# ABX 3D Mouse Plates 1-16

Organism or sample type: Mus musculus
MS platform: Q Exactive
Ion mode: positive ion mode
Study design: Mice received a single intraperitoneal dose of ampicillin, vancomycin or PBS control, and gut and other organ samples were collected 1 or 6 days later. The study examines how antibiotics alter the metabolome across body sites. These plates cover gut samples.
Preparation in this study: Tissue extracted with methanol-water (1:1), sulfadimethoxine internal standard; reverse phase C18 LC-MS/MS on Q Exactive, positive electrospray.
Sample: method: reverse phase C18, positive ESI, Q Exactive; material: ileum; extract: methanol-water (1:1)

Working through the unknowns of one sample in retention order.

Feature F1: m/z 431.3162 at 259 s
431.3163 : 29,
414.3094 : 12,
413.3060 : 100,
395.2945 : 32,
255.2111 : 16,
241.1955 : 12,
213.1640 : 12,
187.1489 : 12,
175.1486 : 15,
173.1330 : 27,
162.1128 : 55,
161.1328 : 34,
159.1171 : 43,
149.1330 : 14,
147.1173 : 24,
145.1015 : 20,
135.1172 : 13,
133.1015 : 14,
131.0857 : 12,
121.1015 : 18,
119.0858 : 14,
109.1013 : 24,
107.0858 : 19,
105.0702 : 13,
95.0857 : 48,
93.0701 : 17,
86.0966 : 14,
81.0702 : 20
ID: Losses from the precursor: H2O to 413.3060, 2 H2O to 395.2945. Low-mass fragments fit 173.1330 C13H17+, 162.1128 C7H16NO3+, 161.1328 C12H17+, 159.1171 C12H15+, 149.1330 C11H17+, 147.1173 C11H15+, 145.1015 C11H13+, 135.1172 C10H15+, 133.1015 C10H13+, 131.0857 C10H11+, 121.1015 C9H13+, 119.0858 C9H11+, 109.1013 C8H13+, 107.0858 C8H11+, 105.0702 C8H9+, 95.0857 C7H11+, 93.0701 C7H9+, 86.0966 C5H12N+, 81.0702 C6H9+. Formula: undetermined. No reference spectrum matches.

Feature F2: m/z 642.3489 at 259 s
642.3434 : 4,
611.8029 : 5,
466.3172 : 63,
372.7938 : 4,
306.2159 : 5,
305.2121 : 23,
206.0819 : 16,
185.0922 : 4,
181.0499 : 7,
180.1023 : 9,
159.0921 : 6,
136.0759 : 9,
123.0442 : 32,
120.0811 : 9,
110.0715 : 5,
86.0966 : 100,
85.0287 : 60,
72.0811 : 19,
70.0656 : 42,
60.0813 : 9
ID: Best ion formula, uncertain: C32H52NO12+. The call may need more than this one scan. (p = 0.73).
Chance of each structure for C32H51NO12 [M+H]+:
C[N+](C)(C)CC(CC(=O)[O-])OC(=O)CCCCCCCCCCCCc1cc(O)cc(OC2OC(C(=O)O)C(O)C(O)C2O)c1 (in silico), p=0.12
none of these, p=0.88
Peak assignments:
m/z 642.3434 C32H52NO12+ precursor
m/z 466.3172 C26H44NO6+
m/z 305.2121 C19H29O3+
m/z 206.0819 C11H12NO3+
m/z 181.0499 C9H9O4+
m/z 180.1023 C10H14NO2+
m/z 136.0759 C8H10NO+
m/z 123.0442 C7H7O2+
m/z 120.0811 C8H10N+
m/z 86.0966 C5H12N+
m/z 85.0287 C4H5O2+
m/z 72.0811 C4H10N+
m/z 70.0656 C4H8N+
m/z 60.0813 C3H10N+

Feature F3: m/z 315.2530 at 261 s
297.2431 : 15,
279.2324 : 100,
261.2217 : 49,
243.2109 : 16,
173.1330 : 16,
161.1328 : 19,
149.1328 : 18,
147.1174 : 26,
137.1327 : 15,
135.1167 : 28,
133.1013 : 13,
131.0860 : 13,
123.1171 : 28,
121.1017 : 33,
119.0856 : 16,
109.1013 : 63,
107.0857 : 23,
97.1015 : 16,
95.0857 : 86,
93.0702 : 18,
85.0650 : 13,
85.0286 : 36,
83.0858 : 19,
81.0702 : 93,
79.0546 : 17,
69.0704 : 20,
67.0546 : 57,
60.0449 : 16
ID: Ion C18H35O4+, likely [M+H]+ of C18H34O4; structure open. (p = 0.80).
Chance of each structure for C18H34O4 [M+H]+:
18-hydroxy-(9,10)-epoxy-octadecanoate, O=C(O)CCCCCCCC1OC1CCCCCCCCO, p=0.10
none of these, p=0.90
Peak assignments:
m/z 297.2431 C18H33O3+ loss of H2O
m/z 279.2324 C18H31O2+ loss of 2 H2O
m/z 261.2217 C18H29O+ loss of 3 H2O
m/z 243.2109 C18H27+ loss of H8O4
m/z 173.1330 C13H17+
m/z 161.1328 C12H17+
m/z 149.1328 C11H17+
m/z 147.1174 C11H15+
m/z 137.1327 C10H17+
m/z 135.1167 C10H15+
m/z 133.1013 C10H13+
m/z 131.0860 C10H11+
m/z 123.1171 C9H15+
m/z 121.1017 C9H13+
m/z 119.0856 C9H11+
m/z 109.1013 C8H13+
m/z 107.0857 C8H11+
m/z 97.1015 C7H13+
m/z 95.0857 C7H11+
m/z 93.0702 C7H9+
m/z 85.0650 C5H9O+
m/z 85.0286 C4H5O2+
m/z 83.0858 C6H11+
m/z 81.0702 C6H9+
m/z 79.0546 C6H7+
m/z 69.0704 C5H9+
m/z 67.0546 C5H7+

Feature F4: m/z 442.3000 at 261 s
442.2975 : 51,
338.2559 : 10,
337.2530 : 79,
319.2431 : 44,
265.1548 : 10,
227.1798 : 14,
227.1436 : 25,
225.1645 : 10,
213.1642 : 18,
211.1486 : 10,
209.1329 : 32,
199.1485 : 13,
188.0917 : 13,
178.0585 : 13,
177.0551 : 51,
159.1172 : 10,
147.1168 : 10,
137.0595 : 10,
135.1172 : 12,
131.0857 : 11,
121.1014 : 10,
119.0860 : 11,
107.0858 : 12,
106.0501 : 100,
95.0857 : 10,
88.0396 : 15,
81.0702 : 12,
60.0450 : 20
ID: Low-mass fragments fit 159.1172 C12H15+, 147.1168 C11H15+, 135.1172 C10H15+, 131.0857 C10H11+, 121.1014 C9H13+, 119.0860 C9H11+, 107.0858 C8H11+, 106.0501 C3H8NO3+, 95.0857 C7H11+, 88.0396 C3H6NO2+, 81.0702 C6H9+, 60.0450 C2H6NO+. Ranked ion formulas (unconfirmed): C24H44NO4S+, score 0.18. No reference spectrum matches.

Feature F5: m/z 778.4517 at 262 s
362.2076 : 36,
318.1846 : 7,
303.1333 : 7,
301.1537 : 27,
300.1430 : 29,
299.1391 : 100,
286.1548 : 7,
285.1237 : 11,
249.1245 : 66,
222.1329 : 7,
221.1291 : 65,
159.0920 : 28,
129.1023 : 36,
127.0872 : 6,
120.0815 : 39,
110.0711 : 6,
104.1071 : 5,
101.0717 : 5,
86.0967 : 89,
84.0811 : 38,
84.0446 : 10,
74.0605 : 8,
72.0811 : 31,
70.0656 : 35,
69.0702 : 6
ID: Low-mass fragments fit 159.0920 C10H11N2+, 129.1023 C6H13N2O+, 127.0872 C6H11N2O+, 120.0815 C8H10N+, 110.0711 C5H8N3+, 101.0717 C4H9N2O+, 86.0967 C5H12N+, 84.0811 C5H10N+, 84.0446 C4H6NO+, 74.0605 C3H8NO+, 72.0811 C4H10N+, 70.0656 C4H8N+, 69.0702 C5H9+. Possible markers: 159.0920 (tryptophan immonium), 120.0815 (phenylalanine immonium), 86.0967 (leucine or isoleucine immonium). Formula: undetermined. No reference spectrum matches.

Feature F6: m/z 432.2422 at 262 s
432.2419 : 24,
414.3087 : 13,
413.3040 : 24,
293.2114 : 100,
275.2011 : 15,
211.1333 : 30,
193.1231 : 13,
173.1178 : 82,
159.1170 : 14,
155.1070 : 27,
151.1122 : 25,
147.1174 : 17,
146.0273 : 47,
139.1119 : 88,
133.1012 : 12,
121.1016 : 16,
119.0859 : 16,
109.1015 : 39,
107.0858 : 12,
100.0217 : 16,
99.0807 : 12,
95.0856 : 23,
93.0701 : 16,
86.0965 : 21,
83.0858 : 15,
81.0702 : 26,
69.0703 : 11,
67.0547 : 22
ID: Best ion formula, uncertain: C21H38NO6S+. This scan alone may not settle the call. (p = 0.72).
Peak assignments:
m/z 432.2419 C21H38NO6S+ precursor
m/z 293.2114 C18H29O3+
m/z 275.2011 C18H27O2+
m/z 211.1333 C12H19O3+
m/z 193.1231 C12H17O2+
m/z 173.1178 C9H17O3+
m/z 159.1170 C12H15+
m/z 155.1070 C9H15O2+
m/z 151.1122 C10H15O+
m/z 147.1174 C11H15+
m/z 146.0273 C5H8NO2S+
m/z 139.1119 C9H15O+
m/z 133.1012 C10H13+
m/z 121.1016 C9H13+
m/z 119.0859 C9H11+
m/z 109.1015 C8H13+
m/z 107.0858 C8H11+
m/z 100.0217 C4H6NS+
m/z 99.0807 C6H11O+
m/z 95.0856 C7H11+
m/z 93.0701 C7H9+
m/z 86.0965 C5H12N+
m/z 83.0858 C6H11+
m/z 81.0702 C6H9+
m/z 69.0703 C5H9+
m/z 67.0547 C5H7+

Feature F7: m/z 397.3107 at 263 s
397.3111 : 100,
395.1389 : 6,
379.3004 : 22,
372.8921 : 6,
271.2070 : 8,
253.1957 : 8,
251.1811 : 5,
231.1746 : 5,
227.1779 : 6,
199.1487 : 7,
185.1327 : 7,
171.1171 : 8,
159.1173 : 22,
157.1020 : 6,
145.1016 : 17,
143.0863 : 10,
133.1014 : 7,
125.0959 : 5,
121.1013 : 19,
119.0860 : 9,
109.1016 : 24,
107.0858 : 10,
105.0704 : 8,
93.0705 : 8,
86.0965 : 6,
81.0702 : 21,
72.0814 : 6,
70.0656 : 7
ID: Losses from the precursor: H2O to 379.3004. Low-mass fragments fit 171.1171 C13H15+, 159.1173 C12H15+, 157.1020 C12H13+, 145.1016 C11H13+, 143.0863 C11H11+, 133.1014 C10H13+, 121.1013 C9H13+, 119.0860 C9H11+, 109.1016 C8H13+, 107.0858 C8H11+, 105.0704 C8H9+, 93.0705 C7H9+, 86.0965 C5H12N+, 81.0702 C6H9+, 72.0814 C4H10N+, 70.0656 C4H8N+. Possible markers: 86.0965 (leucine or isoleucine immonium), 70.0656 (proline immonium). Formula: undetermined. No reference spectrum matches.

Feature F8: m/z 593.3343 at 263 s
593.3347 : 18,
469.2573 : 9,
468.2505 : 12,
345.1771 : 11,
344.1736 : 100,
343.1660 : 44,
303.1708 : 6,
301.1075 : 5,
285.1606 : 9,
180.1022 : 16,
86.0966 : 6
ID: Ion C33H45N4O6+, likely [M+H]+ of C33H44N4O6; structure open. (p = 0.74).
Chance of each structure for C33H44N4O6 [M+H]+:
CCC1=C(C)C(Cc2[nH]c(C=C3N=C(CC4NC(=O)C(C)C4CC)C(C)=C3CCC(=O)O)c(CCC(=O)O)c2C)NC1=O (in silico), p=0.16
none of these, p=0.84
Peak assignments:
m/z 593.3347 C33H45N4O6+ precursor
m/z 468.2505 C26H34N3O5+
m/z 344.1736 C19H24N2O4+•
m/z 343.1660 C19H23N2O4+
m/z 303.1708 C17H23N2O3+
m/z 301.1075 C17H17O5+
m/z 285.1606 C17H21N2O2+
m/z 180.1022 C10H14NO2+
m/z 86.0966 C5H12N+

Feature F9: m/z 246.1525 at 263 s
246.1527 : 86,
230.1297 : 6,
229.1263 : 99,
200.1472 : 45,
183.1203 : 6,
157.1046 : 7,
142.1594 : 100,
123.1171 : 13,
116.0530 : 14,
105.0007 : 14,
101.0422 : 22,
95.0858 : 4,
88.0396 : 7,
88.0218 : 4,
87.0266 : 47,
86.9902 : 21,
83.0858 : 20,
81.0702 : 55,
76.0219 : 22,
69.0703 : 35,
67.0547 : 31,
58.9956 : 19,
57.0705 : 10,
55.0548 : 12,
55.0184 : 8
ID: [M+H]+ of C12H23NO2S, probably 2-octyl-1,3-thiazolidine-4-carboxylic acid, CCCCCCCCC1NC(C(=O)O)CS1. (p = 0.70).
Chance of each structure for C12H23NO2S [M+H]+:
2-octyl-1,3-thiazolidine-4-carboxylic acid, CCCCCCCCC1NC(C(=O)O)CS1, p=0.70
none of these, p=0.30
Peak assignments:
m/z 246.1527 C12H24NO2S+ precursor
m/z 229.1263 C12H21O2S+ loss of NH3
m/z 200.1472 C11H22NS+ loss of CH2O2
m/z 183.1203 C11H19S+ loss of CH5NO2
m/z 157.1046 C9H17S+ loss of C3H7NO2
m/z 142.1594 C9H20N+
m/z 123.1171 C9H15+
m/z 116.0530 C5H10NS+
m/z 105.0007 C3H5O2S+
m/z 101.0422 C5H9S+
m/z 95.0858 C7H11+
m/z 88.0396 C3H6NO2+
m/z 88.0218 C3H6NS+
m/z 87.0266 C4H7S+
m/z 86.9902 C3H3OS+
m/z 83.0858 C6H11+
m/z 81.0702 C6H9+
m/z 76.0219 C2H6NS+
m/z 69.0703 C5H9+
m/z 67.0547 C5H7+
m/z 58.9956 C2H3S+
m/z 57.0705 C4H9+ (piece *CCCC)
m/z 55.0548 C4H7+
m/z 55.0184 C3H3O+

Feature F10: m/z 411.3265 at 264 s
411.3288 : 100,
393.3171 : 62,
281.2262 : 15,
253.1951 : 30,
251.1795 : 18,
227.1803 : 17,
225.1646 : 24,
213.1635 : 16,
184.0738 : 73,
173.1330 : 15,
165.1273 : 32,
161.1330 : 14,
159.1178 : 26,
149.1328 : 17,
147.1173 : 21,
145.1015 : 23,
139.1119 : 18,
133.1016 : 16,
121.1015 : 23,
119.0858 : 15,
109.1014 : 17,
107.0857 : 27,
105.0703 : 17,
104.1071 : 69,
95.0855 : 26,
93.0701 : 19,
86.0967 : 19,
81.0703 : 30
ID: Losses from the precursor: H2O to 393.3171. Low-mass fragments fit 173.1330 C13H17+, 161.1330 C12H17+, 149.1328 C11H17+, 147.1173 C11H15+, 145.1015 C11H13+, 139.1119 C9H15O+, 133.1016 C10H13+, 121.1015 C9H13+, 119.0858 C9H11+, 109.1014 C8H13+, 107.0857 C8H11+, 105.0703 C8H9+, 104.1071 C5H14NO+, 95.0855 C7H11+, 93.0701 C7H9+, 86.0967 C5H12N+, 81.0703 C6H9+. Possible markers: 104.1071 (choline). Formula: undetermined. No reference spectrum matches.

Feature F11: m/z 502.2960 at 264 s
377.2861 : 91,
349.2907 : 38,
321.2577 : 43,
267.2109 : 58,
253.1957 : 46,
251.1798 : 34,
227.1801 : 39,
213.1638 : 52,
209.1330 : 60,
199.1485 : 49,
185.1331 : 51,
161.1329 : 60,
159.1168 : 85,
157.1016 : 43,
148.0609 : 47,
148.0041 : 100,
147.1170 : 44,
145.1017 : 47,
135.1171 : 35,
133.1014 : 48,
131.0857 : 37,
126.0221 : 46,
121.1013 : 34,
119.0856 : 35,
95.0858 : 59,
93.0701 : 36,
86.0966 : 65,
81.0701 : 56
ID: Low-mass fragments fit 161.1329 C12H17+, 159.1168 C12H15+, 157.1016 C12H13+, 148.0609 C5H10NO4+, 147.1170 C11H15+, 145.1017 C11H13+, 135.1171 C10H15+, 133.1014 C10H13+, 131.0857 C10H11+, 121.1013 C9H13+, 119.0856 C9H11+, 95.0858 C7H11+, 93.0701 C7H9+, 86.0966 C5H12N+, 81.0701 C6H9+. Possible markers: 86.0966 (leucine or isoleucine immonium). Formula: undetermined. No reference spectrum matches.

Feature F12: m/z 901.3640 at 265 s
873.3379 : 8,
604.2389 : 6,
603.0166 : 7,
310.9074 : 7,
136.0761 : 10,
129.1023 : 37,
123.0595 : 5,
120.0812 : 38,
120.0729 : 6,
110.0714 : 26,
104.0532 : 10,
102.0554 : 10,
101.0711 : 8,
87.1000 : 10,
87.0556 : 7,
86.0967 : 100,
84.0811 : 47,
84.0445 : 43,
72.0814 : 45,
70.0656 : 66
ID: Best ion formula, uncertain: C48H54N4NaO12+. Another ion of the same compound would help confirm this. (p = 0.73).
Peak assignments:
m/z 136.0761 C8H10NO+
m/z 129.1023 C6H13N2O+
m/z 120.0812 C8H10N+
m/z 110.0714 C5H8N3+
m/z 102.0554 C4H8NO2+
m/z 101.0711 C4H9N2O+
m/z 87.0556 C3H7N2O+
m/z 86.0967 C5H12N+
m/z 84.0811 C5H10N+
m/z 84.0445 C4H6NO+
m/z 72.0814 C4H10N+
m/z 70.0656 C4H8N+

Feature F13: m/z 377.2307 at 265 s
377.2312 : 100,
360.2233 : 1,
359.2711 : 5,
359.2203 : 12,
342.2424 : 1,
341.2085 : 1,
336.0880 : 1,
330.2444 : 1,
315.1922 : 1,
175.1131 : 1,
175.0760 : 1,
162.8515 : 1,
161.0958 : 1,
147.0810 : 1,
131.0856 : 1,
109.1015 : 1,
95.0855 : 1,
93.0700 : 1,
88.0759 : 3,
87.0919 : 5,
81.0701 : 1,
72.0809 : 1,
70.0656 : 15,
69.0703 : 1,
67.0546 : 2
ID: Losses from the precursor: H2O to 359.2203. Low-mass fragments fit 131.0856 C10H11+, 109.1015 C8H13+, 95.0855 C7H11+, 93.0700 C7H9+, 88.0759 C4H10NO+, 87.0919 C4H11N2+, 81.0701 C6H9+, 72.0809 C4H10N+, 70.0656 C4H8N+, 69.0703 C5H9+, 67.0546 C5H7+. Possible markers: 70.0656 (proline immonium). Ranked ion formulas (unconfirmed): C18H29N6O3+, score 0.38. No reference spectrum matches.

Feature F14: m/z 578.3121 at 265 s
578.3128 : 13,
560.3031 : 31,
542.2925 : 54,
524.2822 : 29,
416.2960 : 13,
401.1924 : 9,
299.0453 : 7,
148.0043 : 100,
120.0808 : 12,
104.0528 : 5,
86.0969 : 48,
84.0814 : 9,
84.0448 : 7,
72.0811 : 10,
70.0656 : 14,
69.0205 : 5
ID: Ion C29H49NNaO7S+, likely [M+Na]+ of C29H49NO7S; structure open. This scan alone may not settle the call. (p = 0.79).
Peak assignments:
m/z 578.3128 C29H49NNaO7S+ precursor
m/z 560.3031 C29H47NNaO6S+ loss of H2O
m/z 416.2960 C24H43NNaOS+
m/z 148.0043 C2H7NNaO3S+
m/z 120.0808 C8H10N+
m/z 104.0528 C4H10NS+
m/z 86.0969 C5H12N+
m/z 84.0814 C5H10N+
m/z 84.0448 C4H6NO+
m/z 72.0811 C4H10N+
m/z 70.0656 C4H8N+

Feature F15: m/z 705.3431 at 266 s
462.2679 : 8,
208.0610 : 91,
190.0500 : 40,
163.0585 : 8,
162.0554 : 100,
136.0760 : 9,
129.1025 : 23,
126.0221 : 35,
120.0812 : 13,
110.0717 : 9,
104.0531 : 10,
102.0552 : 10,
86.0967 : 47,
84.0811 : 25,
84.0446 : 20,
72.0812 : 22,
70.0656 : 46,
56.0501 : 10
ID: Low-mass fragments fit 136.0760 C8H10NO+, 129.1025 C6H13N2O+, 120.0812 C8H10N+, 110.0717 C5H8N3+, 102.0552 C4H8NO2+, 86.0967 C5H12N+, 84.0811 C5H10N+, 84.0446 C4H6NO+, 72.0812 C4H10N+, 70.0656 C4H8N+, 56.0501 C3H6N+. Possible markers: 86.0967 (leucine or isoleucine immonium), 84.0811 (lysine or pipecolate immonium), 84.0446 (glutamate or glutamine fragment). Formula: undetermined. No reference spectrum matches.
